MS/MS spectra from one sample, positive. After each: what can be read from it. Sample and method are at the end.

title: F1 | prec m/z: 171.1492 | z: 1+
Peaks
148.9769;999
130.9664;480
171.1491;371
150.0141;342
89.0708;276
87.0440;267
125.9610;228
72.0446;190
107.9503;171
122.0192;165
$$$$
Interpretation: Ion formula probably C9H19N2O+. A better scan would help confirm this. Much of the strong signal is not assigned to this ion. Retention 2.3 min.

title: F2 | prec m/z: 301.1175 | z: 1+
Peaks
255.1123;999 "C15H15N2O2+ (loss of CH2O2)"
243.1122;664 "C14H15N2O2+ (loss of C2H2O2)"
285.1225;654
256.1165;260
301.1174;190 "C16H17N2O4+ (precursor)"
283.1071;131 "C16H15N2O3+ (loss of H2O)"
227.1212;125
241.1000;73
189.0933;54
257.1301;52
$$$$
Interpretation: Ion formula probably C16H17N2O4+. Possibly formed in the source. Confidence 0.88. Retention 2.3 min.

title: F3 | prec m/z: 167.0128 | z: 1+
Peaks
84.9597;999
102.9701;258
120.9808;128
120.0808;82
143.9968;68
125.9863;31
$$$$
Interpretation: Likely inorganic or metal-containing ion. Confidence 0.80. Retention 2.4 min.

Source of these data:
Species: Homo sapiens
MS platform: Q Exactive
Preparation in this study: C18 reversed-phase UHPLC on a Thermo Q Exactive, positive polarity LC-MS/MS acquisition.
Method: C18 RP-UHPLC, positive mode, Q Exactive
Material: blood plasma
Title: ONR HumanStudy
Tags: Sleep
